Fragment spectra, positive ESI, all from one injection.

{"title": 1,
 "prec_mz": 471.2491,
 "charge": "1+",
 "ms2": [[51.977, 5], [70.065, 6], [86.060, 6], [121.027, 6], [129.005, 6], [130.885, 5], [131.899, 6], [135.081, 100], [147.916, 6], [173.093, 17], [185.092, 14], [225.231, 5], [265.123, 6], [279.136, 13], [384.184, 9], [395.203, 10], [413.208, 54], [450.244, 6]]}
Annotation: Low-mass fragments fit 135.081 C9H11O+, 86.060 C4H8NO+, 70.065 C4H8N+. Observed at 752 s.

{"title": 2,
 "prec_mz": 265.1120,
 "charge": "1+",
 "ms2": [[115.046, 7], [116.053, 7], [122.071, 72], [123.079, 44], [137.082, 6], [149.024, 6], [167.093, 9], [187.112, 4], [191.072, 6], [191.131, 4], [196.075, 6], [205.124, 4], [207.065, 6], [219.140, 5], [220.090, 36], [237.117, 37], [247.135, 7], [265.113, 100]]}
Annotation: Ranked ion formulas (unconfirmed): C12H17N4OS+ (56% of fragment height). Precursor loses CO to 237.117, CH3NO to 220.090. Low-mass fragments fit 137.082 C6H9N4+, 122.071 C6H8N3+. Observed at 747 s.

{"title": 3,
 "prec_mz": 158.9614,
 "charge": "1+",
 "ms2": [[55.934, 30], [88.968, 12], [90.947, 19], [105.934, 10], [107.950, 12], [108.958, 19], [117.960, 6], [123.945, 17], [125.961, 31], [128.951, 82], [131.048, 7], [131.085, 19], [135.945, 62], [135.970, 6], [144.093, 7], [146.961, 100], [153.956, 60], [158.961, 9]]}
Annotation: Likely inorganic or metal-containing ion. (p = 0.80). Observed at 751 s.

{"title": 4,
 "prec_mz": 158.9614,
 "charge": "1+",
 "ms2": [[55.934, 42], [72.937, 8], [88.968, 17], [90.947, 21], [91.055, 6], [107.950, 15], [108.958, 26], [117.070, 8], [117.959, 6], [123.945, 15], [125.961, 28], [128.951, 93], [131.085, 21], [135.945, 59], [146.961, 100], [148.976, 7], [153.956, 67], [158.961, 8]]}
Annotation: Likely inorganic or metal-containing ion. (p = 0.80). Observed at 733 s.

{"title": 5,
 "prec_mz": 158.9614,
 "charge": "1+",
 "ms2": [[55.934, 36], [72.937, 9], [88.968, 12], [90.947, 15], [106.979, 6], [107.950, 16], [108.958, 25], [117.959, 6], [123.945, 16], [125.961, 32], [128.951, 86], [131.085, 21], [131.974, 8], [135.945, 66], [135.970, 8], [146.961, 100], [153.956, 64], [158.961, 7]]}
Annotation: Likely inorganic or metal-containing ion. (p = 0.80). Observed at 713 s.

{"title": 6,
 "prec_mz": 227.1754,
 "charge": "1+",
 "ms2": [[83.086, 6, "C6H11+"], [95.917, 3], [100.112, 88, "C6H14N+"], [114.092, 8, "C6H12NO+"], [119.020, 4], [133.881, 3], [134.097, 3], [171.119, 3], [185.976, 3], [195.212, 3], [198.771, 3], [199.112, 6], [209.165, 48, "C12H21N2O+ (loss of H2O)"], [227.175, 100, "C12H23N2O2+ precursor"]]}
Annotation: C12H23N2O2+; most likely C12H22N2O2 as [M+H]+. No structure assigned. (p = 0.82). Observed at 722 s.
Structure candidates for C12H22N2O2 [M+H]+, most likely first: 0.37 1,8-diazacyclotetradecane-2,7-dione, O=C1CCCCC(=O)NCCCCCCN1 | 0.63 something else

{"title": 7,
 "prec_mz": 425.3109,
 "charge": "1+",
 "ms2": [[57.033, 10, "C3H5O+"], [59.049, 100, "C3H7O+"], [90.995, 6], [117.091, 42, "C6H13O2+"], [151.827, 6], [181.214, 8], [217.914, 7], [275.100, 7], [352.272, 7], [359.408, 7], [371.709, 8]]}
Annotation: Likely PPG (7), CC(O)COC(C)COC(C)COC(C)COC(C)COC(C)COC(C)CO (C21H44O8, [M+H]+). Likely class: Organooxygen compounds. A better scan would help confirm this. (p = 0.77). Observed at 698 s.
Structure candidates for C21H44O8 [M+H]+, most likely first: 0.77 PPG (7), CC(O)COC(C)COC(C)COC(C)COC(C)COC(C)COC(C)CO | 0.23 something else

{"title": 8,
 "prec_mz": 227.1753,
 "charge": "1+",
 "ms2": [[90.073, 3], [96.081, 8, "C6H10N+"], [100.112, 100, "C6H14N+"], [114.092, 8, "C6H12NO+"], [126.055, 4], [143.085, 6], [147.054, 3], [147.937, 3], [167.070, 4], [171.081, 6], [171.117, 3], [199.113, 6], [209.165, 46, "C12H21N2O+ (loss of H2O)"], [212.946, 3], [227.175, 99, "C12H23N2O2+ precursor"]]}
Annotation: C12H23N2O2+; most likely C12H22N2O2 as [M+H]+. No structure assigned. (p = 0.80). Observed at 735 s.
Structure candidates for C12H22N2O2 [M+H]+, most likely first: 0.36 1,8-diazacyclotetradecane-2,7-dione, O=C1CCCCC(=O)NCCCCCCN1 | 0.64 something else

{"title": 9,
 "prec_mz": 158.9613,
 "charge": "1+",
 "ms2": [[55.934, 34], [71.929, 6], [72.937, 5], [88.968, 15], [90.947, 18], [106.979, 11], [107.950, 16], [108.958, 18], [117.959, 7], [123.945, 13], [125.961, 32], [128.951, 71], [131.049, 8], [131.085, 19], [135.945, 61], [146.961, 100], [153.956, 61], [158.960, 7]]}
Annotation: Likely inorganic or metal-containing ion. (p = 0.80). Observed at 721 s.

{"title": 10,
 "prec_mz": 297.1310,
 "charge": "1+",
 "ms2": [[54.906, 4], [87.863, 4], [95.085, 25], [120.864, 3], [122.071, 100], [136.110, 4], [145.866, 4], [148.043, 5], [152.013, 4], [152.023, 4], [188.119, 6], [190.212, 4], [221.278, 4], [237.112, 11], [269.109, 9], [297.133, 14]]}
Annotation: Low-mass fragments fit 122.071 C6H8N3+, 95.085 C7H11+. Observed at 738 s.

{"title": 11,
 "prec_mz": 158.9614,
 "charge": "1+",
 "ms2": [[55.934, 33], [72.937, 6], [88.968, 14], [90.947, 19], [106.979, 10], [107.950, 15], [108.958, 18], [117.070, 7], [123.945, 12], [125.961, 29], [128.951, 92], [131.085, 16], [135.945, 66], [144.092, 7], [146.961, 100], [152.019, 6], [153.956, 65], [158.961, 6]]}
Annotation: Likely inorganic or metal-containing ion. (p = 0.80). Observed at 744 s.

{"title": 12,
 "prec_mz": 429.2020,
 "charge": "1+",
 "ms2": [[102.055, 36, "C4H8NO2+"], [135.080, 30, "C9H11O+"], [145.101, 3], [147.080, 6, "C10H11O+"], [161.096, 12, "C11H13O+"], [173.096, 35, "C12H13O+"], [234.112, 100, "C13H16NO3+"], [401.209, 6]]}
Annotation: C23H29N2O6+; most likely C23H28N2O6 as [M+H]+. No structure assigned. (p = 0.83). Observed at 710 s.
Structure candidates for C23H28N2O6 [M+H]+, most likely first: 0.15 CC(C)(c1ccc(OCC(O)CNC=O)cc1)c1ccc(OCC2CNC(=O)O2)cc1 (in silico) | 0.85 something else

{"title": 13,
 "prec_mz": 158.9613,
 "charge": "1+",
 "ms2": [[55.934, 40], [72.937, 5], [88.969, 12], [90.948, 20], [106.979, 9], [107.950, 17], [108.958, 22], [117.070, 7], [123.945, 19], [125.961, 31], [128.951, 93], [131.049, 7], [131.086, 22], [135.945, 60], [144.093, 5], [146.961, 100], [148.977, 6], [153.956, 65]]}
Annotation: Likely inorganic or metal-containing ion. (p = 0.80). Observed at 718 s.

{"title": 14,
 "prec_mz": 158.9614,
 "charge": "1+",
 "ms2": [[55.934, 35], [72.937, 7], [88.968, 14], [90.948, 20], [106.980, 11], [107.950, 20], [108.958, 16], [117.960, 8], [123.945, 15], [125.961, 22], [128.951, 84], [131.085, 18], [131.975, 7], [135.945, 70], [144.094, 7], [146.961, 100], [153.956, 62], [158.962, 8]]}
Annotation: Likely inorganic or metal-containing ion. (p = 0.80). Observed at 757 s.

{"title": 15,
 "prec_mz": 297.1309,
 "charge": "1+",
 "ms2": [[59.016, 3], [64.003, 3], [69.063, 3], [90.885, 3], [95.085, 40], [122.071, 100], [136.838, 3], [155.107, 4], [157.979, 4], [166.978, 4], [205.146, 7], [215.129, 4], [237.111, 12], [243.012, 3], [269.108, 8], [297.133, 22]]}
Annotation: Best ion formula, uncertain: C13H22NaO6+. The call may need more than this one scan. Observed at 747 s.

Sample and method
Acquired on: Q Exactive
Run type: blank
Dataset: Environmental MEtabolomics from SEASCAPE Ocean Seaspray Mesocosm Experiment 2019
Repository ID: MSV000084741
